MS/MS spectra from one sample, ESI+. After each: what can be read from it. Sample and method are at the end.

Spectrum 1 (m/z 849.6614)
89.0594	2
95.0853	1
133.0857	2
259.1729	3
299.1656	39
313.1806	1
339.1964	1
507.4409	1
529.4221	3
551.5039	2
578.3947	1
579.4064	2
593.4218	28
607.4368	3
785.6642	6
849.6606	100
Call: Ion C49H94NaO7S+, likely [M+Na]+ of C49H94O7S; structure open. (p = 0.75). It comes off at 12.7 min.
Candidates for C49H94O7S [M+Na]+, with the chance of each: 16% CCCCCCCCCCCCCCCC(=O)OCC(COC(=O)CCCCCCCCCCCCS(C)=O)OC(=O)CCCCCCCCCCCCCCC (in silico); 84% none of these
Annotated peaks: 259.1729 C14H27O2S+; 299.1656 C14H28NaO3S+; 529.4221 C32H58NaO4+; 551.5039 C35H67O4+; 579.4064 C32H60NaO5S+; 593.4218 C33H62NaO5S+; 607.4368 C34H64NaO5S+; 785.6642 C48H90NaO6+ (CH4OS lost); 849.6606 precursor

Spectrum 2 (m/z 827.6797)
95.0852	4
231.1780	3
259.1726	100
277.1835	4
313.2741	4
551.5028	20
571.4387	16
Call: Tentative composition C49H95O7S+. Another ion of the same compound would help confirm this. (p = 0.73). It comes off at 12.7 min.
Annotated peaks: 259.1726 C14H27O2S+; 551.5028 C35H67O4+; 571.4387 C33H63O5S+

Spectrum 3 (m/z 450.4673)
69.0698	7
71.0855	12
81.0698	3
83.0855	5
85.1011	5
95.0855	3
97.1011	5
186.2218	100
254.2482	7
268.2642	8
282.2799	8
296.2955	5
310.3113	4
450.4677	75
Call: Tentatively N-dodecyloctadec-9-enamide, CCCCCCCCC=CCCCCCCCC(=O)NCCCCCCCCCCCC or a related isomer (C30H59NO, [M+H]+). Likely class: Fatty Acyls. (p = 0.60). It comes off at 12.7 min.
Candidates for C30H59NO [M+H]+, with the chance of each: 60% N-dodecyloctadec-9-enamide, CCCCCCCCC=CCCCCCCCC(=O)NCCCCCCCCCCCC; 40% none of these
Annotated peaks: 69.0698 C5H9+; 71.0855 C5H11+; 83.0855 C6H11+; 85.1011 C6H13+; 97.1011 C7H13+; 186.2218 C12H28N+; 254.2482 C16H32NO+; 268.2642 C17H34NO+; 282.2799 C18H36NO+; 296.2955 C19H38NO+; 450.4677 precursor

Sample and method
Source: Burkholderia
MS platform: Orbitrap ID-X
Extract: methanol pellet extraction
Method: Orbitrap ID-X LC-MS/MS
Medium: M20
Data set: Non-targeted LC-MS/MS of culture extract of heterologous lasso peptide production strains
